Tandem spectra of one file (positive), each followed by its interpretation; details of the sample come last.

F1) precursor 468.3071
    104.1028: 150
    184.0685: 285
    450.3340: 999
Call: The ion is C22H47NO7P+. Much of the strong signal is not assigned to this ion. Observed at 6.1 min.

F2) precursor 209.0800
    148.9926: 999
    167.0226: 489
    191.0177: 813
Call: Tentative composition C11H13O4+. A better scan would help confirm this. Much of the strong signal is not assigned to this ion. Observed at 6.2 min.

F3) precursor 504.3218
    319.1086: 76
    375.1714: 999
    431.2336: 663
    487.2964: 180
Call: Tentative composition C29H47NO4P+. (p = 0.59). Observed at 6.1 min.
Candidates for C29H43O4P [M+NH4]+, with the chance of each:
- CC(C)(C)c1cc2c(c(C(C)(C)C)c1)OP(=O)(O)Oc1c(cc(C(C)(C)C)cc1C(C)(C)C)C2 (47%)
- something else (53%)
Annotated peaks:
- 319.1086 C17H20O4P+
- 375.1714 C21H28O4P+
- 431.2336 C25H36O4P+
- 487.2964 C29H44O4P+

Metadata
Source: Homo sapiens
Acquired on: LTQ Velos ETD
Method: LC-MS/MS lipidomics, positive mode
Clinical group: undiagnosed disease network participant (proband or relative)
Material: blood plasma
Dataset: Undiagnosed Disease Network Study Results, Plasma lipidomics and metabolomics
